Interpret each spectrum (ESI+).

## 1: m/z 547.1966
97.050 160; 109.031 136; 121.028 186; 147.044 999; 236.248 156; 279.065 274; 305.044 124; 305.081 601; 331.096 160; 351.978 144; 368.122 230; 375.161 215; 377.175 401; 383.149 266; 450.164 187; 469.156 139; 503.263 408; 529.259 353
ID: Tentative composition C31H31O9+. This scan alone may not settle the call. RT = 731 s

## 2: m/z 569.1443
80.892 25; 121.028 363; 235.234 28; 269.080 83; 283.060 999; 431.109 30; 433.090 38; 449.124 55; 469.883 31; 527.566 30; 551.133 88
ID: Ion C32H25O10+, likely [M+H]+ of C32H24O10; structure open. Confidence 0.85. RT = 731 s.
Fragment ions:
- m/z 121.028 C7H5O2+
- m/z 269.080 C16H13O4+
- m/z 283.060 C16H11O5+
- m/z 551.133 C32H23O9+ (H2O lost)

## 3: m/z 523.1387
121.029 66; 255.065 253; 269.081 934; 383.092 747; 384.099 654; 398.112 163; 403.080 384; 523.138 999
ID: Tentative composition C31H23O8+. Confidence 0.62. RT = 732 s.
Fragment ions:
- m/z 121.029 C7H5O2+
- m/z 255.065 C15H11O4+
- m/z 269.081 C16H13O4+
- m/z 384.099 C24H16O5+•
- m/z 403.080 C23H15O7+
- m/z 523.138 precursor

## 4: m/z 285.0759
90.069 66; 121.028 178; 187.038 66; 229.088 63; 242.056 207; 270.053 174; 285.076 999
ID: [M+H]+ of C16H12O5; a weak lead is Genkwanin, COc1cc(O)c2c(=O)cc(-c3ccc(O)cc3)oc2c1 or something close to it. Confidence 0.53. RT = 733 s.
Ranked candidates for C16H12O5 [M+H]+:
- Genkwanin, COc1cc(O)c2c(=O)cc(-c3ccc(O)cc3)oc2c1 0.37
- Prunetin, COc1cc(O)c2c(=O)c(-c3ccc(O)cc3)coc2c1 0.06
- other 0.57
Fragment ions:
- m/z 121.028 C7H5O2+
- m/z 187.038 C11H7O3+ (C5H6O2 lost)
- m/z 242.056 C14H10O4+•
- m/z 285.076 precursor

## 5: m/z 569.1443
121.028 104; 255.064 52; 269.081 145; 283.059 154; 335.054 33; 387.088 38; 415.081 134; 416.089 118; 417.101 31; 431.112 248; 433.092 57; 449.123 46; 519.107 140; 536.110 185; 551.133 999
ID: Ion C32H25O10+, likely [M+H]+ of C32H24O10; structure open. Confidence 0.78. RT = 735 s.
Fragment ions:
- m/z 121.028 C7H5O2+
- m/z 255.064 C15H11O4+
- m/z 269.081 C16H13O4+
- m/z 283.059 C16H11O5+
- m/z 415.081 C24H15O7+
- m/z 416.089 C24H16O7+•
- m/z 431.112 C25H19O7+
- m/z 449.123 C25H21O8+
- m/z 519.107 C31H19O8+ (CH6O2 lost)
- m/z 551.133 C32H23O9+ (H2O lost)

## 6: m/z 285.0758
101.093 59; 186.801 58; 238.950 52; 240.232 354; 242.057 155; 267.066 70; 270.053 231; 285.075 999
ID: Ion C16H13O5+, likely [M+H]+ of C16H12O5; structure open. RT = 738 s

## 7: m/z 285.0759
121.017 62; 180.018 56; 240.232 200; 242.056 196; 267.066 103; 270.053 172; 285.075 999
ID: Ion C16H13O5+, likely [M+H]+ of C16H12O5; structure open. RT = 744 s

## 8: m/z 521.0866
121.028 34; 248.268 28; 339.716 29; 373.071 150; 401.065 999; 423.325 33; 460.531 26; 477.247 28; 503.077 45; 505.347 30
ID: Tentative composition C30H17O9+. Confidence 0.74. RT = 745 s.
Fragment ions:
- m/z 373.071 C22H13O6+
- m/z 401.065 C23H13O7+

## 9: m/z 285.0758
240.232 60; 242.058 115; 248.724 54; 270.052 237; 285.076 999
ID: Ion C16H13O5+, likely [M+H]+ of C16H12O5; structure open. Confidence 0.85. RT = 751 s.
Ranked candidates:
- Acacetin, COc1ccc(-c2cc(=O)c3c(O)cc(O)cc3o2)cc1 as [M+H]+ 0.30
- 2-(3-hydroxy-4-methoxyphenyl)chromenylium-5,7-diol, COc1ccc(-c2ccc3c(O)cc(O)cc3[o+]2)cc1O as [M]+ 0.05
- biochanin A, COc1ccc(-c2coc3cc(O)cc(O)c3c2=O)cc1 as [M+H]+ 0.04
- other 0.61
Fragment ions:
- m/z 270.052 C15H10O5+•
- m/z 285.076 precursor

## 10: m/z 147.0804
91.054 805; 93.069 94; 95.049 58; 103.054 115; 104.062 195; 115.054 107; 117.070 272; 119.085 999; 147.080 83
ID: Tentatively 2,4,6-trimethylbenzoic acid, Cc1cc(C)c(C(=O)O)c(C)c1 (C10H12O2, [M+H-H2O]+). Confidence 0.53. RT = 759 s.
Ranked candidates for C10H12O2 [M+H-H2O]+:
- 2,4,6-trimethylbenzoic acid, Cc1cc(C)c(C(=O)O)c(C)c1 0.53
- other 0.47
Fragment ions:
- m/z 91.054 C7H7+ (C3H4O lost)
- m/z 93.069 C7H9+ (C3H2O lost)
- m/z 95.049 C6H7O+ (C4H4 lost)
- m/z 103.054 C8H7+ (C2H4O lost)
- m/z 104.062 C8H8+•
- m/z 115.054 C9H7+ (CH4O lost)
- m/z 117.070 C9H9+ (CH2O lost)
- m/z 119.085 C9H11+ (CO lost)
- m/z 147.080 precursor

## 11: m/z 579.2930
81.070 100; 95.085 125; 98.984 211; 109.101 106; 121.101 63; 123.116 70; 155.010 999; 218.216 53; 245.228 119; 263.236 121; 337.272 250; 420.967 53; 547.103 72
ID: Tentative composition C27H48O11P+. Confidence 0.81. RT = 763 s.
Fragment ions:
- m/z 81.070 C6H9+
- m/z 95.085 C7H11+
- m/z 98.984 H4O4P+
- m/z 109.101 C8H13+
- m/z 121.101 C9H13+
- m/z 123.116 C9H15+
- m/z 155.010 C3H8O5P+
- m/z 263.236 C18H31O+
- m/z 337.272 C21H37O3+

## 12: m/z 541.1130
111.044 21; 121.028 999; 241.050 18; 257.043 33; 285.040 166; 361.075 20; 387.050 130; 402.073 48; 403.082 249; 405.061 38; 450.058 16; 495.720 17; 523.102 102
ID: Ion C30H21O10+, likely [M+H]+ of C30H20O10; structure open. Confidence 0.86. RT = 765 s.
Fragment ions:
- m/z 121.028 C7H5O2+
- m/z 523.102 C30H19O9+ (H2O lost)

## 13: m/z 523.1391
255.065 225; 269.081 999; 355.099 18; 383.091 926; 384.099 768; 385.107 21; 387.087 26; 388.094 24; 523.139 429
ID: Tentative composition C31H23O8+. Confidence 0.62. RT = 765 s.
Fragment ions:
- m/z 255.065 C15H11O4+
- m/z 269.081 C16H13O4+
- m/z 383.091 C24H15O5+
- m/z 523.139 precursor

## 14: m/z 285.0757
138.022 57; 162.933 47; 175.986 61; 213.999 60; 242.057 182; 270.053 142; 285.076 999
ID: Ion C16H13O5+, likely [M+H]+ of C16H12O5; structure open. RT = 768 s

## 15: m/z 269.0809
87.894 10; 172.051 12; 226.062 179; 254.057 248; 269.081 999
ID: Ion C16H13O4+, likely [M+H]+ of C16H12O4; structure open. Confidence 0.89. RT = 778 s.
Fragment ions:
- m/z 226.062 C14H10O3+•
- m/z 254.057 C15H10O4+•
- m/z 269.081 precursor

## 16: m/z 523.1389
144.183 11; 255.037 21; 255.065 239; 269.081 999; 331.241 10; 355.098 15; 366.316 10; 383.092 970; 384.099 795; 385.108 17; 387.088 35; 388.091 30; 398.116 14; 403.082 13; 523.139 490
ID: Tentative composition C31H23O8+. RT = 781 s

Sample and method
Source: Sorghum bicolor
Mass spectrometer: Orbitrap Fusion
Run details: method: HSS T3 reversed-phase LC, positive ESI, Orbitrap Fusion; strain: accession PI56; material: root
Title: Sorghum Root Metabolomics
